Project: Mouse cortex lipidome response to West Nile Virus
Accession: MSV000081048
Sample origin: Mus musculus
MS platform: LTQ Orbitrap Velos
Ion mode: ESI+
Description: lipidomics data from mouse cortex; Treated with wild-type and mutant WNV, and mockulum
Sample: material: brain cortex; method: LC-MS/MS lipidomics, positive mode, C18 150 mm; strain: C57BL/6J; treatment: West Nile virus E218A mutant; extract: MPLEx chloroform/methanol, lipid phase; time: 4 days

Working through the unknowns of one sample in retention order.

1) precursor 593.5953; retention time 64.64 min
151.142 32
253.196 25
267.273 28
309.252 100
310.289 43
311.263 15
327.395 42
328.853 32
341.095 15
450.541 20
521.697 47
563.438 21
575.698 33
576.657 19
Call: The ion is C38H77N2O2+. This scan alone may not settle the call.

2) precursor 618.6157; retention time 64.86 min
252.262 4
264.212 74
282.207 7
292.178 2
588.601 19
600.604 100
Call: The ion is C41H80NO2+. This scan alone may not settle the call.

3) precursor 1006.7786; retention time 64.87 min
319.333 3
341.308 5
402.303 5
403.163 7
428.260 3
599.459 8 C38H64O3P+
627.543 100
628.337 3
823.598 11
836.093 3
947.787 2
988.247 4
988.925 6
990.260 4
Call: Tentative composition C59H109NO9P+. (p = 0.53).
Structure candidates for C59H108NO9P [M+H]+, most likely first: 0.04 CCC=CCC=CCC=CCC=CCCCCCCC(=O)OCC(COP(=O)(O)OCCNC(=O)CCCCCCCCCCCCCCC)OC(=O)CCCCCCCCCCCCCCCCC; 0.04 CCC=CCC=CCC=CCC=CCCCCCCC(=O)OC(COC(=O)CCCCCCCCCCCCCCCCC)COP(=O)(O)OCCNC(=O)CCCCCCCCCCCCCCC; 0.03 CCC=CCC=CCC=CCCCCCCCC(=O)OC(COC(=O)CCCCCCCCCC=CCCCCCCCC)COP(=O)(O)OCCNC(=O)CCCCCCCCCCCCCCC; 0.89 none of these
